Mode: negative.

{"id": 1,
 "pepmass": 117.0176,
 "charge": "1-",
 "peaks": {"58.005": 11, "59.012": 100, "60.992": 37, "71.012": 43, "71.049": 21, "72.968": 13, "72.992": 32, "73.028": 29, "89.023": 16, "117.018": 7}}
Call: Mass differences fit CO to 89.023, CO2 to 73.028, CH2O2 to 71.012. No formula scored well. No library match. RT 262 s. Collision energy 35.

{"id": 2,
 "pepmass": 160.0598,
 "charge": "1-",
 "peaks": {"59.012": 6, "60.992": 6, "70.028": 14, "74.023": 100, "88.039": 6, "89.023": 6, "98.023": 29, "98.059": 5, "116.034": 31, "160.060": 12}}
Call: [M-H]- of C6H11NO4, probably N-acetyl-threonine, CC(=O)NC(C(=O)O)C(C)O. Much of the strong signal is not assigned to this ion. RT 226 s. Collision energy 35.

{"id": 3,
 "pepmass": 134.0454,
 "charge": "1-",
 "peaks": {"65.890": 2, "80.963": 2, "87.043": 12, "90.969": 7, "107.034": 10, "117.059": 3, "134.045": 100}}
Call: Mass differences fit HCN to 107.034. Small ions: 107.034 C3H7O4-. No formula scored well. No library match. RT 239 s. Collision energy 35.

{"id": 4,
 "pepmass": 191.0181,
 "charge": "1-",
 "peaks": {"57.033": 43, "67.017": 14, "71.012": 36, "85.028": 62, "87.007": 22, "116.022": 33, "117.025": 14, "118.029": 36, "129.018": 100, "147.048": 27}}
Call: C6H7O7-; most likely C6H8O7 as [M-H]-. No structure assigned. Much of the strong signal is not assigned to this ion. RT 239 s. Collision energy 35.

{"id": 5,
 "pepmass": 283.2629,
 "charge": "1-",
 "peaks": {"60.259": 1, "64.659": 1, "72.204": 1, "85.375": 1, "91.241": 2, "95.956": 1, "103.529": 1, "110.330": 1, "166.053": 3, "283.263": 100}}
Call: The ion is C18H35O2-. A better scan would help confirm this. RT 233 s. Collision energy 35.

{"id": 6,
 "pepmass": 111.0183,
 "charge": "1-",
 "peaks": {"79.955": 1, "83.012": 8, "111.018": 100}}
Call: Reads as inorganic or metal-containing ion. A better scan would help confirm this. Estimated probability 0.78. RT 236 s. Collision energy 35.

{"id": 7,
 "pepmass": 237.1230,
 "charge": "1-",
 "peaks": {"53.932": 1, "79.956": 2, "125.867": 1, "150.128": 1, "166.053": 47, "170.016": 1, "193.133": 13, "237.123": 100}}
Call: Best ion formula, uncertain: C12H17N2O3-. RT 246 s. Collision energy 35.

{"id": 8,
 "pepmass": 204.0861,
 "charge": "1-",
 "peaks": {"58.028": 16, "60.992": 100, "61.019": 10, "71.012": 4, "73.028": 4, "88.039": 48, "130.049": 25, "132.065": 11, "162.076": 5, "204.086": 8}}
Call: Mass differences fit C6H10O4 to 58.028. Best ion formula, uncertain: C8H14NO5-. This spectrum alone may not be enough to confirm it. Much of the strong signal is not assigned to this ion. RT 274 s. Collision energy 35.

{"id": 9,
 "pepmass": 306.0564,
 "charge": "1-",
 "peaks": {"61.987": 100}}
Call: Reads as inorganic or metal-containing ion. A better scan would help confirm this. Estimated probability 0.78. RT 274 s. Collision energy 35.

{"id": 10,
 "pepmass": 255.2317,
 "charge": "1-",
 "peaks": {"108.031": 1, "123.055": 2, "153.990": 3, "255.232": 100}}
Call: C16H31O2-; most likely C16H32O2 as [M-H]-. No structure assigned. RT 229 s. Collision energy 35.

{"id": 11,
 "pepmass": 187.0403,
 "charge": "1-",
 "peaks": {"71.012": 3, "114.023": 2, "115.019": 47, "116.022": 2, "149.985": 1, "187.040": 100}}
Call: Ranked ion formulas (unconfirmed): C11H7O3- (score 0.46, explains 52%). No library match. RT 243 s. Collision energy 35.

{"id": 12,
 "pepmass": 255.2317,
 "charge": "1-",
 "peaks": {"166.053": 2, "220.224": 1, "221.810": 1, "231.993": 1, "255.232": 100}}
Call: The ion is C16H31O2-. RT 255 s. Collision energy 35.

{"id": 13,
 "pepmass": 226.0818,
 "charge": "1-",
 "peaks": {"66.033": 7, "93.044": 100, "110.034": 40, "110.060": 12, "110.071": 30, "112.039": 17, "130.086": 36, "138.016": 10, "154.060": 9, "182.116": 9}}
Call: [M-H]- of C9H13N3O4, probably Deoxycytidine, N=c1ccn(C2CC(O)C(CO)O2)c(O)n1. RT 261 s. Collision energy 35.

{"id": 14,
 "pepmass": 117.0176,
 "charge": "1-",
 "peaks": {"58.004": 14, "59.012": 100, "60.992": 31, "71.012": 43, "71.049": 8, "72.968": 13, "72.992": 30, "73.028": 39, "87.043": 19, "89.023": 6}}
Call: Mass differences fit CO2 to 73.028, CH2O2 to 71.012. No formula scored well. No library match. RT 217 s. Collision energy 35.

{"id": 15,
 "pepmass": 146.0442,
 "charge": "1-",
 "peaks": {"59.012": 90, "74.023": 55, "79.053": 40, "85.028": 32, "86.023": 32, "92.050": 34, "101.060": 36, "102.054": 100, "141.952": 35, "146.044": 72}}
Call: Mass differences fit CO2 to 102.054, C2H4O2 to 86.023. The ion is C5H8NO4-. May be an in-source fragment. The spectrum may be mixed. RT 223 s. Collision energy 35.

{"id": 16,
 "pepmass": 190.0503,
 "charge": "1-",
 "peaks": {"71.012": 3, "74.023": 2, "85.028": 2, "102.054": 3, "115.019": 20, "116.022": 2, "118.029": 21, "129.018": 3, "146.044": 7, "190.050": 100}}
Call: Mass differences fit C2H5NO2 to 115.019. C10H8NO3-; most likely C10H9NO3 as [M-H]-. No structure assigned. Estimated probability 0.73. RT 245 s. Collision energy 35.

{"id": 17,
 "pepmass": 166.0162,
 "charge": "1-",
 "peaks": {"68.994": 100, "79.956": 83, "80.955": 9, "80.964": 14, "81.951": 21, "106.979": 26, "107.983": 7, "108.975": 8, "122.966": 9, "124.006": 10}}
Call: Reads as inorganic or metal-containing ion. Estimated probability 0.80. RT 242 s. Collision energy 35.

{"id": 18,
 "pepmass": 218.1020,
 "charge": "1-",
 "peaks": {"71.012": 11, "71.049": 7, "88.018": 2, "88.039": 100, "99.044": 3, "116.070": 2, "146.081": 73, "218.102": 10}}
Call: pantothenic acid, CC(C)(CO)C(O)C(=O)NCCC(=O)O; C9H17NO5, [M-H]-. No standard was run. RT 226 s. Collision energy 35.

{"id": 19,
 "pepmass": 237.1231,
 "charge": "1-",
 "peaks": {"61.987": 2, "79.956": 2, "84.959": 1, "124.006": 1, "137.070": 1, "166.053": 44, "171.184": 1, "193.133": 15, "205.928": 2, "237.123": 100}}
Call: Mass differences fit CO2 to 193.133. Best ion formula, uncertain: C12H17N2O3-. A better scan would help confirm this. RT 220 s. Collision energy 35.

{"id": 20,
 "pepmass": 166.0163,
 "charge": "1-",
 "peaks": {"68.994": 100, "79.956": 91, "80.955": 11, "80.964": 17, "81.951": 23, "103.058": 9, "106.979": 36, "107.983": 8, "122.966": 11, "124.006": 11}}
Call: Reads as inorganic or metal-containing ion. Estimated probability 0.80. RT 216 s. Collision energy 35.

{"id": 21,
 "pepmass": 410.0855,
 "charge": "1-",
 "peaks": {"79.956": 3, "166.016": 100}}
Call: Ranked ion formulas (unconfirmed): C13H20N3O10S- (score 0.18, explains 82%). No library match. RT 236 s. Collision energy 35.

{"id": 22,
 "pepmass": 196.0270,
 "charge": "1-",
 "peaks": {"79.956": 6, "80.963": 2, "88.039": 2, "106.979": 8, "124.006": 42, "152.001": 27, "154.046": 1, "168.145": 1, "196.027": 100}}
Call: C5H10NO5S-; most likely C5H11NO5S as [M-H]-. No structure assigned. RT 227 s. Collision energy 35.

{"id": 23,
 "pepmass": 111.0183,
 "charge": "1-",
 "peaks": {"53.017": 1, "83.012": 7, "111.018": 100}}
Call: Reads as inorganic or metal-containing ion. A better scan would help confirm this. Estimated probability 0.78. RT 262 s. Collision energy 35.

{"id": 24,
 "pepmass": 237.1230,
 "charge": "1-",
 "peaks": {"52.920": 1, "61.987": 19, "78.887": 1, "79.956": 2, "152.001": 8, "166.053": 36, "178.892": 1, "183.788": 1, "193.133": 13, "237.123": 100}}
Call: Best ion formula, uncertain: C12H17N2O3-. A better scan would help confirm this. RT 271 s. Collision energy 35.

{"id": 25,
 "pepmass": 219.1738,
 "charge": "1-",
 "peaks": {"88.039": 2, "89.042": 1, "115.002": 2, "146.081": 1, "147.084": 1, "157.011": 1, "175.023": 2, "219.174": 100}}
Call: The ion is C15H23O-. A better scan would help confirm this. RT 252 s. Collision energy 35.

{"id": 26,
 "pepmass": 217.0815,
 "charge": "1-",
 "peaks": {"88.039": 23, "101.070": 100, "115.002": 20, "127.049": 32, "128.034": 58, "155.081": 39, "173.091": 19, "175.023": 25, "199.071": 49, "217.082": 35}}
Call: Mass differences fit H2O to 199.071, CO2 to 173.091, C5H7NO3 to 88.039. Best ion formula, uncertain: C8H13N2O5-. This spectrum alone may not be enough to confirm it. RT 271 s. Collision energy 35.

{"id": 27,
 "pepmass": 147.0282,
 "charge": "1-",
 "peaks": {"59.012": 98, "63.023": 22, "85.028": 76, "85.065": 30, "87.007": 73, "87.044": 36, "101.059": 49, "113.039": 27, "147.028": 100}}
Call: Mass differences fit C2H4O2 to 87.007. Small ions: 113.039 C9H5-, 63.023 C5H3-. No formula scored well. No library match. The spectrum may be mixed. RT 233 s. Collision energy 35.

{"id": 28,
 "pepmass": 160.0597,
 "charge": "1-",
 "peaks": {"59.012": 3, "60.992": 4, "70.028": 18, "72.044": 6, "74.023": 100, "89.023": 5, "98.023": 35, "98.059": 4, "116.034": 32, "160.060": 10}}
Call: [M-H]- of C6H11NO4, probably N-acetyl-threonine, CC(=O)NC(C(=O)O)C(C)O. Much of the strong signal is not assigned to this ion. RT 252 s. Collision energy 35.

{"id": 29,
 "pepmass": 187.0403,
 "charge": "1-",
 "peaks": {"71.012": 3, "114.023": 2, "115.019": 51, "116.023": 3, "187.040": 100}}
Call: Ranked ion formulas (unconfirmed): C11H7O3- (score 0.20, explains 59%). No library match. RT 268 s. Collision energy 35.

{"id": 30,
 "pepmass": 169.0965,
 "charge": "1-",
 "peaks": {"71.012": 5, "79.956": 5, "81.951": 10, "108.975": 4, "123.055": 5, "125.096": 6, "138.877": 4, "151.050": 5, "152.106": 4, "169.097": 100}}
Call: Mass differences fit C2H6O to 123.055. Best ion formula, uncertain: C8H13N2O2-. This spectrum alone may not be enough to confirm it. RT 233 s. Collision energy 35.

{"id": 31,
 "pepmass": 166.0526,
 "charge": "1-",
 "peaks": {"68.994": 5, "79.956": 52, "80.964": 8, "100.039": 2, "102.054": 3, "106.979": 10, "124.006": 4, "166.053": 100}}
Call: Reads as inorganic or metal-containing ion. A better scan would help confirm this. Estimated probability 0.78. The spectrum may be mixed. RT 255 s. Collision energy 35.

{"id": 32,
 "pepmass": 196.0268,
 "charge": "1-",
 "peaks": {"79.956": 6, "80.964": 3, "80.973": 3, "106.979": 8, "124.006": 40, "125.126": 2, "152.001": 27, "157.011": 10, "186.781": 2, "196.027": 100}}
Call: C5H10NO5S-; most likely C5H11NO5S as [M-H]-. No structure assigned. RT 252 s. Collision energy 35.

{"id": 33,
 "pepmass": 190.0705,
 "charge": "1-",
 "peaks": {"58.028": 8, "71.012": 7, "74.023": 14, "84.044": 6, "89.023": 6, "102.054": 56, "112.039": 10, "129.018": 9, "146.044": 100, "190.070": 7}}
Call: Best ion formula, uncertain: C7H12NO5-. This ion alone may not settle the call. Much of the strong signal is not assigned to this ion. RT 213 s. Collision energy 35.

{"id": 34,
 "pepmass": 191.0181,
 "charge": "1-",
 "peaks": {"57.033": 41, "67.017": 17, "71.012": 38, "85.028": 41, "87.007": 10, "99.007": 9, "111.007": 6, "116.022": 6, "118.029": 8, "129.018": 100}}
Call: The ion is C6H7O7-. Much of the strong signal is not assigned to this ion. RT 265 s. Collision energy 35.

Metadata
Species: Mus musculus
Mass spectrometer: Thermo Q Exactive Orbitrap
Health: diabetic pregnancy (hyperglycemic)
Time: embryonic day 18
Material: fetal brain
Treatment: 13C-glucose infusion of dam for 3 hours
Genotype: Akita diabetic dam
Project: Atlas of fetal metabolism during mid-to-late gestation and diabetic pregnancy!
